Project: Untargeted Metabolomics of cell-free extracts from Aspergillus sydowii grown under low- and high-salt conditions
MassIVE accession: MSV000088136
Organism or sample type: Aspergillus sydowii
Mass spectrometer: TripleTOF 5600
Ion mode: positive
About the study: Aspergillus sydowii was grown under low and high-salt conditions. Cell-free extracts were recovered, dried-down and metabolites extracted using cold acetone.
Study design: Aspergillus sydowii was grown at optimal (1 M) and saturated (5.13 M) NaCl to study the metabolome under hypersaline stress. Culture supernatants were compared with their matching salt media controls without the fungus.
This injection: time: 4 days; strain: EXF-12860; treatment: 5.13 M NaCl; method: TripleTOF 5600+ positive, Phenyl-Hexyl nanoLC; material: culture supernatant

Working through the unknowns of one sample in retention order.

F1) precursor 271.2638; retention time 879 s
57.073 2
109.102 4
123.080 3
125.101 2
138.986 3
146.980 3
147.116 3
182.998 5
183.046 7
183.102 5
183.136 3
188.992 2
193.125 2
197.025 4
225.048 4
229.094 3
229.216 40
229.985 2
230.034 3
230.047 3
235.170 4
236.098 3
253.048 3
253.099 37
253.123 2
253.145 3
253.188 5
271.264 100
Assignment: Likely formula C17H34O2 ([M+H]+, ion C17H35O2+).

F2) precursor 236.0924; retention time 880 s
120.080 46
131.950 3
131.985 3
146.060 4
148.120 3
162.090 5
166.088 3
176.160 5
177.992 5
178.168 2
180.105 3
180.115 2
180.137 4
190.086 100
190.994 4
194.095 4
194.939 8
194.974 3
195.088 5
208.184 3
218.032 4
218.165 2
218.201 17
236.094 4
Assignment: Mass differences fit CH2O2 to 190.086. Ranked ion formulas (unconfirmed): C12H14NO4+, score 0.94. Top candidate: [M+H]+ of C12H13NO4. Assuming C12H14NO4+: fragments: 190.086 C11H12NO2+, 146.060 C9H8NO+, 120.080 C8H10N+. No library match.

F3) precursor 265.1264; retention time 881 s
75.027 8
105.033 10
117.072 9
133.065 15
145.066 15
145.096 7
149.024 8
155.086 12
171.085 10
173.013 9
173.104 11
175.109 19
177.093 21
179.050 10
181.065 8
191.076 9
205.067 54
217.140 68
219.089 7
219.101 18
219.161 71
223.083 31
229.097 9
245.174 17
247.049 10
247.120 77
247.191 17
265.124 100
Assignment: By mass alone: 145.096 C6H13N2O2+. No confident formula. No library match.

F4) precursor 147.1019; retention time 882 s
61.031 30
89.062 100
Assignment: Tentative composition C7H15O3+. This spectrum alone may not be enough to confirm it. Some main peaks are unassigned, so the spectrum may be mixed.

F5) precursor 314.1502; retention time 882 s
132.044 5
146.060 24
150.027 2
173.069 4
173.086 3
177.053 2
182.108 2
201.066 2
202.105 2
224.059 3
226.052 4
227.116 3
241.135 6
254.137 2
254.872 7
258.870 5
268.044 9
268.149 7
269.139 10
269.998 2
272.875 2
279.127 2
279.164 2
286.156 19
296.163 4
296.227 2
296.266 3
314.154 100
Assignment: Mass differences fit CO to 286.156. No confident formula. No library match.

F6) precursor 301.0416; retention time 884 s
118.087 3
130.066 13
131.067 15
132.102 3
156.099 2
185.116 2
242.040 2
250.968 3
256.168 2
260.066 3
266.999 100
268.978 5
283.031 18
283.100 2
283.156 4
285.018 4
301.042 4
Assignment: Reads as siloxane background ion. (p = 0.95)

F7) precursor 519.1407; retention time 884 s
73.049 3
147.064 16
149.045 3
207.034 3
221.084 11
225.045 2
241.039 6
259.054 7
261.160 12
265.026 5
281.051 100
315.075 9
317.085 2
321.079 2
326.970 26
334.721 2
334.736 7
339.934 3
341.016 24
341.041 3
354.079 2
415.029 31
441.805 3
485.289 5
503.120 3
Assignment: Reads as siloxane background ion. (p = 0.95)

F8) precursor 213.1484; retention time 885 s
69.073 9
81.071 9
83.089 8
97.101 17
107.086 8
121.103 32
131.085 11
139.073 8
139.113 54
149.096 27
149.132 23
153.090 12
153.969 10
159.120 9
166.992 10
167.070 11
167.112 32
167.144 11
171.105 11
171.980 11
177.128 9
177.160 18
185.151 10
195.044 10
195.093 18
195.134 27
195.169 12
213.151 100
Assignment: Ion formula C12H21O3+; adduct and structure open.

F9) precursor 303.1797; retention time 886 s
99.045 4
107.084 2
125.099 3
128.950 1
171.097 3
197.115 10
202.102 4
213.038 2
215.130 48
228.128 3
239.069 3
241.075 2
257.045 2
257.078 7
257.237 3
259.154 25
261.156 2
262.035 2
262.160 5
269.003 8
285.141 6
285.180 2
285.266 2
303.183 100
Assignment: Ranked ion formulas (unconfirmed): C15H27O6+, score 0.10. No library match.

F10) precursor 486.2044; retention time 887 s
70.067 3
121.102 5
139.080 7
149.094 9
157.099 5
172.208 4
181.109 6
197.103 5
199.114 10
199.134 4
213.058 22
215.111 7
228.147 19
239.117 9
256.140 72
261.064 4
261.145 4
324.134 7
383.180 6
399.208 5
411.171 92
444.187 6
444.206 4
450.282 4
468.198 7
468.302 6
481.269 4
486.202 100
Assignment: Likely formula C20H31N5O7S ([M+H]+, ion C20H32N5O7S+). (p = 0.86).
Ranked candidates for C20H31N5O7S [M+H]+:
  0.15 COc1cc(C)c(S(=O)(=O)NC(N)=NCCCC(NC(C)=O)C(=O)NCC(=O)O)c(C)c1C (in silico)
  0.85 none of these
Peak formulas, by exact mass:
  121.102 C9H13+
  172.208 C11H26N+
  181.109 C8H13N4O+
  199.134 C11H19O3+
  213.058 C10H13O3S+
  215.111 C11H19O2S+
  261.145 C11H21N2O5+
  383.180 C18H27N2O7+
  399.208 C18H31N4O4S+ (loss of C2HNO3)
  411.171 C18H27N4O5S+ (loss of C2H5NO2)
  486.202 C20H32N5O7S+ precursor

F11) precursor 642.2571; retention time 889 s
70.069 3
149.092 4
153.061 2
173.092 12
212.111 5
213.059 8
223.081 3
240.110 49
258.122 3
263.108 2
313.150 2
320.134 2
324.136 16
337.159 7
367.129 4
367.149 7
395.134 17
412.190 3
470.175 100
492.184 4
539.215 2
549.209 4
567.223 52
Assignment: Likely formula C26H39N7O10S ([M+H]+, ion C26H40N7O10S+). (p = 0.79).
Ranked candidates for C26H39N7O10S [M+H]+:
  0.16 COc1cc(C)c(S(=O)(=O)NC(N)=NCCCC(NC(=O)N2CCCC2C(=O)NCC(=O)O)C(=O)NCC(=O)O)c(C)c1C (in silico)
  0.84 none of these
Peak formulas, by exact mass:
  173.092 C7H13N2O3+
  567.223 C24H35N6O8S+ (loss of C2H5NO2)

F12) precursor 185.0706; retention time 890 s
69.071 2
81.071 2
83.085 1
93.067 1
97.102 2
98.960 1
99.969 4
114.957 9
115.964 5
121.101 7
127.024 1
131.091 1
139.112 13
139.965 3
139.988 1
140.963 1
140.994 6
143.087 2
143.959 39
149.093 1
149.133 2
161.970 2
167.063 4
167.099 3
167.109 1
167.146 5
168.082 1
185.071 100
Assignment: No confident formula. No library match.

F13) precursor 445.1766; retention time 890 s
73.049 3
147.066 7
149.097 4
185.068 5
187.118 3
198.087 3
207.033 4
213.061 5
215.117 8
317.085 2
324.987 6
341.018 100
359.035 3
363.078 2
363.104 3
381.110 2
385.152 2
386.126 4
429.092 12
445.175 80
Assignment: Reads as siloxane background ion. (p = 0.95)

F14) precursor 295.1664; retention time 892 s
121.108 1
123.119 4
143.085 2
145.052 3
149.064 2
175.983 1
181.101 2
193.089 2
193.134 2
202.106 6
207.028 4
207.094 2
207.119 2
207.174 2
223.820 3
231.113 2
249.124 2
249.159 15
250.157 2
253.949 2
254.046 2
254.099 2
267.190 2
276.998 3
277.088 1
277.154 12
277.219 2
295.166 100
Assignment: Tentative composition C15H23N2O4+. (p = 0.60).
Peak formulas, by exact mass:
  143.085 C11H11+
  145.052 C9H7NO+•
  181.101 C14H13+
  193.089 C14H11N+•
  193.134 C11H17N2O+
  207.174 C14H23O+ (loss of CN2O3)
  231.113 C13H15N2O2+ (loss of C2H8O2)
  249.124 C13H17N2O3+ (loss of C2H6O)
  249.159 C14H21N2O2+ (loss of CH2O2)
  277.154 C15H21N2O3+ (loss of H2O)
  295.166 C15H23N2O4+ precursor

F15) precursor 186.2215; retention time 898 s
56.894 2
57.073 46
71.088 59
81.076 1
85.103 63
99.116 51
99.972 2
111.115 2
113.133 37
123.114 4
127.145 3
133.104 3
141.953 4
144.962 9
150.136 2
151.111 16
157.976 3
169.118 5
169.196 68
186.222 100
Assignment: Ion formula C12H28N+; adduct and structure open.

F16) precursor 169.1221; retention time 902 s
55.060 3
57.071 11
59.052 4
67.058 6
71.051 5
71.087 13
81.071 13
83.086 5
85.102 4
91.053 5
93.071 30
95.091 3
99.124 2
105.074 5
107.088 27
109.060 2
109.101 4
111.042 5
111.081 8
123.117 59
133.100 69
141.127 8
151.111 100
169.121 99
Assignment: Mass differences fit H2O to 151.111, 2 H2O to 133.100, CH2O2 to 123.117. By mass alone: 123.117 C9H15+, 111.081 C7H11O+, 93.071 C7H9+, 83.086 C6H11+, 81.071 C6H9+. No confident formula. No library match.

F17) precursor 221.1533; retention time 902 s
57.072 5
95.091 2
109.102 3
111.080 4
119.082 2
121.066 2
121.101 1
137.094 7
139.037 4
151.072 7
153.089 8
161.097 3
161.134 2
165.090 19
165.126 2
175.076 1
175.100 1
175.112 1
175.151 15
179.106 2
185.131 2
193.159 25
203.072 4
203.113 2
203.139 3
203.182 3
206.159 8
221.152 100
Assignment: Mass differences fit CO to 193.159, C4H8 to 165.090. By mass alone: 161.134 C12H17+, 121.101 C9H13+, 121.066 C8H9O+, 109.102 C8H13+. No confident formula. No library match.

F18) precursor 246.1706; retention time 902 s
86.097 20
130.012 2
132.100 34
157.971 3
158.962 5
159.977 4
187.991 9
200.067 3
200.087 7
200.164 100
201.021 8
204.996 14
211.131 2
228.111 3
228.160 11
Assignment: Mass differences fit H2O to 228.160. By mass alone: 86.097 C5H12N+. Often a marker: 86.097 (leucine or isoleucine immonium); isomers are possible. No confident formula. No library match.

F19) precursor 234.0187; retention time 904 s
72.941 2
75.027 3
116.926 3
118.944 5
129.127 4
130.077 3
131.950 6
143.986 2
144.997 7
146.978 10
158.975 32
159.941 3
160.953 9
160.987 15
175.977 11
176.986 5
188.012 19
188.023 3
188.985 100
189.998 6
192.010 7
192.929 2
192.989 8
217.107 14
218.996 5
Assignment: Reads as inorganic or metal-containing ion. (p = 0.80)
